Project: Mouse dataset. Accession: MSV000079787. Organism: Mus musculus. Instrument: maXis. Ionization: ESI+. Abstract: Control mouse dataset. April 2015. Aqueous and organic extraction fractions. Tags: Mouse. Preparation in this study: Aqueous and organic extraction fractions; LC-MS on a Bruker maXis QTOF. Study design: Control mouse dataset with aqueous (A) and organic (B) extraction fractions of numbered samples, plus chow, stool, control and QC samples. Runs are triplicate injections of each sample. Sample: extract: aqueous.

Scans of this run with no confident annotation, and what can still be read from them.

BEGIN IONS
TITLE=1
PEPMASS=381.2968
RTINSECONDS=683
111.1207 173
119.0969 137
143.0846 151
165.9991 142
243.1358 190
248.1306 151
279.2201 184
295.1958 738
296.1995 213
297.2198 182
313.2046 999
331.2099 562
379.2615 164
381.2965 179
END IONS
By mass alone: 143.0846 C11H11+. Formula: undetermined. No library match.

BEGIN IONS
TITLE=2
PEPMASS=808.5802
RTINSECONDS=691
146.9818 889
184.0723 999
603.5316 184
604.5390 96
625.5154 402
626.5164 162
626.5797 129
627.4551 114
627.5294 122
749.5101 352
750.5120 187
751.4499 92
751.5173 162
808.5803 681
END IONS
Tentative composition C44H84NNaO8P+. This scan alone may not settle the call.
Annotated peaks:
  808.5803 C44H84NNaO8P+ precursor
  750.5120 C41H76NaO8P+•
  749.5101 C41H75NaO8P+ loss of C3H9N
  146.9818 C2H5NaO4P+

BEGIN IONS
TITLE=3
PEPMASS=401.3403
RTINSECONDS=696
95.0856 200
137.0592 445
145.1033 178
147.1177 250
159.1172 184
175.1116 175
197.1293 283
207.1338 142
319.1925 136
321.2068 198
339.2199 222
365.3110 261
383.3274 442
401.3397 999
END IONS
Ion formula C27H45O2+; adduct and structure open.

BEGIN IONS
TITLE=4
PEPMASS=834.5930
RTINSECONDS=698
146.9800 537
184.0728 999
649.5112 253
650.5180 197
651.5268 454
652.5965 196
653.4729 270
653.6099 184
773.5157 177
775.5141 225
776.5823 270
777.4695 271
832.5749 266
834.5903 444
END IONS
A weak lead: PC 40:6, C48H84NO8P, [M+H]+. This scan alone may not settle the call.
Annotated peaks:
  834.5903 C48H85NO8P+ precursor
  649.5112 C36H74O7P+ loss of C12H11NO

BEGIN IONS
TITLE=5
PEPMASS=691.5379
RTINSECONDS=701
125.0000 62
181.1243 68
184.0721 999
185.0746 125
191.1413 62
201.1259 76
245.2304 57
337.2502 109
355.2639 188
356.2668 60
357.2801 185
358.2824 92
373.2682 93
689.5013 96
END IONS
A weak lead: SM 32:1;O3, C37H75N2O7P, [M+H]+.
Annotated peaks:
  357.2801 C24H37O2+
  355.2639 C24H35O2+
  201.1259 C14H17O+
  125.0000 C2H6O4P+

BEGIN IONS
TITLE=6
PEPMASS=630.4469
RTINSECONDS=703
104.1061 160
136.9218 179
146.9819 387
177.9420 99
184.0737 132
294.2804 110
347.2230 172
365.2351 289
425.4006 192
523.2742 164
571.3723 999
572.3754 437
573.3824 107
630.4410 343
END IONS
C32H66NNaO7P+; most likely C32H66NO7P as [M+Na]+. No structure assigned. Class: Glycerophospholipids. This scan alone may not settle the call.
Annotated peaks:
  630.4410 C32H66NNaO7P+ precursor
  571.3723 C29H57NaO7P+ loss of C3H9N
  146.9819 C2H5NaO4P+
  104.1061 C5H14NO+

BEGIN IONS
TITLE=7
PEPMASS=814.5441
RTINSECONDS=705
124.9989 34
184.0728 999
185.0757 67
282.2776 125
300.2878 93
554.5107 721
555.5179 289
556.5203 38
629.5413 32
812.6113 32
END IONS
A weak lead: PI-Cer 34:0;O4, C40H80NO13P, [M+H]+.
Annotated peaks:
  554.5107 C34H68NO4+
  300.2878 C18H38NO2+
  282.2776 C18H36NO+

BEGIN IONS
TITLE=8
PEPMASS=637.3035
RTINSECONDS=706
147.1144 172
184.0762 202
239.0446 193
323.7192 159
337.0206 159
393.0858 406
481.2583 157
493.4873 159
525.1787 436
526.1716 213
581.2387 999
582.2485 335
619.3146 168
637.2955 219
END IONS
Tentative composition C23H46N6NaO13+. This scan alone may not settle the call.
Annotated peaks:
  637.2955 C23H46N6NaO13+ precursor
  581.2387 C19H38N6NaO13+ loss of C4H8
Ranked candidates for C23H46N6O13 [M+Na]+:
  0.17 Neomycin, NCC1OC(OC2C(CO)OC(OC3C(O)C(N)CC(N)C3OC3OC(CN)C(O)C(O)C3N)C2O)C(N)C(O)C1O
  0.83 something else
